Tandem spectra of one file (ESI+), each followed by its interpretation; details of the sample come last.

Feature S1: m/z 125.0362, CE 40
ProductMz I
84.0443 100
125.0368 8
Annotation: Ion formula probably C5H10KO+. This ion alone may not settle the call. The spectrum may be mixed. RT = 24.0 min

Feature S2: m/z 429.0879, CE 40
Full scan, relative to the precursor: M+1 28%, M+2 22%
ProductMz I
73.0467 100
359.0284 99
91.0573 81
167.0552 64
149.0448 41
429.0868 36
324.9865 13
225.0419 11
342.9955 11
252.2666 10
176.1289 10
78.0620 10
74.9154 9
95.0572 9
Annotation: Likely siloxane background ion. Estimated probability 0.95. RT = 24.0 min

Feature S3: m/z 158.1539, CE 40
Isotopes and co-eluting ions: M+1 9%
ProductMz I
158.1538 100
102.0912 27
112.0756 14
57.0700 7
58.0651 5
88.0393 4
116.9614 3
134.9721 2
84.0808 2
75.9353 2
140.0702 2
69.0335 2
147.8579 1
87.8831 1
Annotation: Ion formula probably C9H20NO+. A better scan would help confirm this. Estimated probability 0.78. RT = 24.0 min.
Annotated peaks: 158.1538 precursor; 102.0912 C5H12NO+ (loss of C4H8); 84.0808 C5H10N+ (loss of C4H10O); 69.0335 C4H5O+ (loss of C5H15N); 58.0651 C3H8N+ (loss of C6H12O); 57.0700 C4H9+ (loss of C5H11NO)

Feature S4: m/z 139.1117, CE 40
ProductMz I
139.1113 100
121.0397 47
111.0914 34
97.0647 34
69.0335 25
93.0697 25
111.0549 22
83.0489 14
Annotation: The ion is C9H15O+. The spectrum may be mixed. RT = 24.0 min

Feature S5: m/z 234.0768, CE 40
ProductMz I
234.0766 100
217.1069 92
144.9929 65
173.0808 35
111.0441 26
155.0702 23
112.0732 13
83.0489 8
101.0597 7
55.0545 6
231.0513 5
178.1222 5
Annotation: Ion formula probably C7H17NNaO4S+. The spectrum may be mixed. RT = 24.0 min

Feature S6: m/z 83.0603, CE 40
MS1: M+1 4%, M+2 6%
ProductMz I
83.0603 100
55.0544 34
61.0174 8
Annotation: The ion is C4H7N2+. A better scan would help confirm this. RT = 24.0 min

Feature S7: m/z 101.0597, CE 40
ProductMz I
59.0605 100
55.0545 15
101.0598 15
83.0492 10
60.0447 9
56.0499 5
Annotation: The ion is C5H9O2+. Much of the strong signal is not assigned to this ion. The spectrum may be mixed. RT = 24.0 min

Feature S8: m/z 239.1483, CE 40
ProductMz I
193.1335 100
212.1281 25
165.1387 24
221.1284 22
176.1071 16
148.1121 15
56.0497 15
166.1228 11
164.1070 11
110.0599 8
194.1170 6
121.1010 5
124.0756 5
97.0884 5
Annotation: Fragments with one fitting formula: 165.1387 C10H17N2+, 164.1070 C10H14NO+, 110.0599 C6H8NO+, 56.0497 C3H6N+. The spectrum may be mixed. RT = 24.0 min

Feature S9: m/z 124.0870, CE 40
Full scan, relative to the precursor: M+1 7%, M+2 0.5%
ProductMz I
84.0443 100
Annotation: Ion formula probably C6H10N3+. Much of the strong signal is not assigned to this ion. RT = 24.0 min

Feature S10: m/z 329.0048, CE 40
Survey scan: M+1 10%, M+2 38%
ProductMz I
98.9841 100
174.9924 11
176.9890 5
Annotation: Ranked ion formulas (unconfirmed): C6H11N4O8P2+ (score 0.23, explains 71%). RT = 24.0 min

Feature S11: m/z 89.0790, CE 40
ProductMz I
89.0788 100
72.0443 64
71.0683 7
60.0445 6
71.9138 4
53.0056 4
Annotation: Likely formula C4H9NO ([M+H]+, ion C4H10NO+). What was isolated is the M+1 isotope of that ion. Estimated probability 0.91. RT = 24.0 min

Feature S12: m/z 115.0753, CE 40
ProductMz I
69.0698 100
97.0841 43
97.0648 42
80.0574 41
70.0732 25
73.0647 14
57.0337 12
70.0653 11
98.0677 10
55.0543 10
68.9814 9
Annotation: Precursor loses H2O to 97.0648, CH2O2 to 69.0698. Fragments with one fitting formula: 97.0648 C6H9O+, 73.0647 C4H9O+, 70.0653 C4H8N+, 69.0698 C5H9+, 57.0337 C3H5O+, 55.0543 C4H7+. The spectrum may be mixed. RT = 24.0 min

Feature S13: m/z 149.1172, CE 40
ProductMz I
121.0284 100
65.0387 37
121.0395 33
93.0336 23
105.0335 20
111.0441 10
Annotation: Ion formula probably C7H17O3+. The spectrum may be mixed. RT = 24.0 min

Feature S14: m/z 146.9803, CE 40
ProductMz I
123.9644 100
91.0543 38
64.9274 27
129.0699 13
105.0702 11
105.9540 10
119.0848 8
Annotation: Likely inorganic or metal-containing ion. A better scan would help confirm this. Estimated probability 0.78. The spectrum may be mixed. RT = 24.0 min

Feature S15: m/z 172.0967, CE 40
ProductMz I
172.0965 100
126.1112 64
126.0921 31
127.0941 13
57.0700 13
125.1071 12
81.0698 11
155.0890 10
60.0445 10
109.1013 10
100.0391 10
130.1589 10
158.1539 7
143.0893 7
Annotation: The ion is C8H14NO3+. The spectrum may be mixed. RT = 24.0 min

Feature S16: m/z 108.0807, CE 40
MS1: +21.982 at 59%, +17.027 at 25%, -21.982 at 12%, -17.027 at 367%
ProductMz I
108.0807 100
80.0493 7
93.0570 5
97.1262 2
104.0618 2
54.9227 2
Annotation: Likely formula C7H9N ([M+H]+, ion C7H10N+). Estimated probability 0.85. RT = 24.0 min.
Structure candidates for C7H9N [M+H]+, most likely first: 3-ethylpyridine, CCc1cccnc1 41%; 2-ethylpyridine, CCc1ccccn1 16%; 2,4-Lutidine, Cc1ccnc(C)c1 8%; something else 35%
Annotated peaks: 108.0807 precursor; 93.0570 C6H7N+•; 80.0493 C5H6N+ (loss of C2H4)

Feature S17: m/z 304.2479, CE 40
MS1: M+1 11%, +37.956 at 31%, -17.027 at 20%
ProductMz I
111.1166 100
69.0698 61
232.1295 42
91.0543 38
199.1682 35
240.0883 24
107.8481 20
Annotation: [M+NH4]+ of C16H30O4, probably 2,2,4-Trimethyl-1,3-pentadienol diisobutyrate, CC(C)C(=O)OCC(C)(C)C(OC(=O)C(C)C)C(C)C. Estimated probability 0.72. RT = 24.0 min.
Structure candidates for C16H30O4 [M+NH4]+, most likely first: 2,2,4-Trimethyl-1,3-pentadienol diisobutyrate, CC(C)C(=O)OCC(C)(C)C(OC(=O)C(C)C)C(C)C 72%; (3-butanoyloxy-2,2,4-trimethylpentyl) butanoate, CCCC(=O)OCC(C)(C)C(OC(=O)CCC)C(C)C 8%; 2,4,4-trimethylpentane-1,3-diyl bis(2-methylpropanoate), CC(C)C(=O)OCC(C)C(OC(=O)C(C)C)C(C)(C)C 3%; something else 17%
Annotated peaks: 199.1682 C12H23O2+ (loss of C4H11NO2); 111.1166 C8H15+ (loss of C8H19NO4); 91.0543 C7H7+; 69.0698 C5H9+

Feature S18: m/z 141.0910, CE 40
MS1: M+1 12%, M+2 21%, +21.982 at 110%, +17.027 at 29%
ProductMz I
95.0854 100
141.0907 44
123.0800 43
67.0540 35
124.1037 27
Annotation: Likely formula C8H12O2 ([M+H]+, ion C8H13O2+). Estimated probability 0.74. RT = 24.0 min.
Annotated peaks: 141.0907 precursor; 123.0800 C8H11O+ (loss of H2O); 95.0854 C7H11+ (loss of CH2O2); 67.0540 C5H7+ (loss of C3H6O2)

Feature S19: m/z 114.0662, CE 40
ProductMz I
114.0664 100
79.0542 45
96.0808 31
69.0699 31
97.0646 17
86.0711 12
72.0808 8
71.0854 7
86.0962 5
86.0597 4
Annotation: Ion formula probably C4H8N3O+. This spectrum alone may not be enough to confirm it. The spectrum may be mixed. RT = 24.1 min

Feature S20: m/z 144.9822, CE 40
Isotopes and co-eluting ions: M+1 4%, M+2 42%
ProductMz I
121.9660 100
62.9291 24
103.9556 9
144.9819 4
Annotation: Likely inorganic or metal-containing ion. Estimated probability 0.80. RT = 24.1 min

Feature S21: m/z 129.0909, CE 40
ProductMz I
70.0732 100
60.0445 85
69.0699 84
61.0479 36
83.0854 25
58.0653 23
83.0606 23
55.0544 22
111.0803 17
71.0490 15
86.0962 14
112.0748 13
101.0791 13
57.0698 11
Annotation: Precursor loses C2H4O2 to 69.0699. Fragments with one fitting formula: 111.0803 C7H11O+, 83.0854 C6H11+, 83.0606 C4H7N2+, 71.0490 C4H7O+, 69.0699 C5H9+, 60.0445 C2H6NO+, 58.0653 C3H8N+, 57.0698 C4H9+, 55.0544 C4H7+. The spectrum may be mixed. RT = 24.1 min

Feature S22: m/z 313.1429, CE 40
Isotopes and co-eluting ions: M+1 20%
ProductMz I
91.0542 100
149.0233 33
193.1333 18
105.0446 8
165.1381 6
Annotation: Fragments with one fitting formula: 165.1381 C10H17N2+, 105.0446 C6H5N2+, 91.0542 C7H7+. Commonly read as 91.0542 (benzyl or tropylium), though other structures fit. RT = 24.1 min

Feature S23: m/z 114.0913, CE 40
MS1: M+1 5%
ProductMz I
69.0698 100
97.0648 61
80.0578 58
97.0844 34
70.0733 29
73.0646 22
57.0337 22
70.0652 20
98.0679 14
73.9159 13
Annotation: Likely formula C6H11NO ([M+H]+, ion C6H12NO+). Estimated probability 0.86. RT = 24.1 min.
Annotated peaks: 97.0648 C6H9O+ (loss of NH3); 73.0646 C4H9O+ (loss of C2H3N); 70.0652 C4H8N+ (loss of C2H4O); 69.0698 C5H9+ (loss of CH3NO); 57.0337 C3H5O+ (loss of C3H7N)

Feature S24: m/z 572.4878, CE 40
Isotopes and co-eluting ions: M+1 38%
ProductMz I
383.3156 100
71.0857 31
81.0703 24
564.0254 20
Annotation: Ion formula probably C33H66NO6+. RT = 24.1 min.
Annotated peaks: 383.3156 C23H43O4+ (loss of C10H23NO2); 81.0703 C6H9+; 71.0857 C5H11+

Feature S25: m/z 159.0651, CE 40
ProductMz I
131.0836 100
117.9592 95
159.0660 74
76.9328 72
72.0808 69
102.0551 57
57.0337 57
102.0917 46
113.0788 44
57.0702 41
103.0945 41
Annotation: Ion formula probably C7H11O4+. The spectrum may be mixed. RT = 24.1 min

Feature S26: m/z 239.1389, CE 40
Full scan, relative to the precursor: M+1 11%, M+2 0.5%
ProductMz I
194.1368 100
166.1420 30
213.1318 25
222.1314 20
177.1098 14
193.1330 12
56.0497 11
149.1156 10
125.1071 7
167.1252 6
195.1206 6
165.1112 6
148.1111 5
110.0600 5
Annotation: The ion is C12H19N2O3+. This ion alone may not settle the call. Much of the strong signal is not assigned to this ion. RT = 24.1 min

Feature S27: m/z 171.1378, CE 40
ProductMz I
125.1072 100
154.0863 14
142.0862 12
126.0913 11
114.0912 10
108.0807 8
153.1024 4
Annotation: Ion formula probably C10H19O2+. The spectrum may be mixed. RT = 24.1 min

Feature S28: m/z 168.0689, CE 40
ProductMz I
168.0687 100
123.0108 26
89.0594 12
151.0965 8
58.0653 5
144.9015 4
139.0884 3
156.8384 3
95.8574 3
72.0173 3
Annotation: Likely formula C5H13NO3S ([M+H]+, ion C5H14NO3S+). A better scan would help confirm this. Estimated probability 0.80. The spectrum may be mixed. RT = 24.1 min.
Structure candidates for C5H13NO3S [M+H]+, most likely first: 3-(dimethylamino)propane-1-sulfonic acid, CN(C)CCCS(=O)(=O)O 39%; 3-(ethylamino)propane-1-sulfonic acid, CCNCCCS(=O)(=O)O 3%; something else 58%
Annotated peaks: 168.0687 precursor; 123.0108 C3H7O3S+ (loss of C2H7N); 89.0594 C4H9O2+ (loss of CH5NOS); 58.0653 C3H8N+ (loss of C2H6O3S)

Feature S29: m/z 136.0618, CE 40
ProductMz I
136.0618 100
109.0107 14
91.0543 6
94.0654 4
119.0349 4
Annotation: The ion is C5H6N5+. The spectrum may be mixed. RT = 24.1 min

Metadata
MS platform: Thermo Q Exactive HF-X Orbitrap
Run type: pooled QC
Method: data-dependent MS/MS, positive mode
Sample metadata: material: Brain; chromatography: HILIC; SeQuant ZIC- pHILIC (150 x 2.1mm,5um)
Study: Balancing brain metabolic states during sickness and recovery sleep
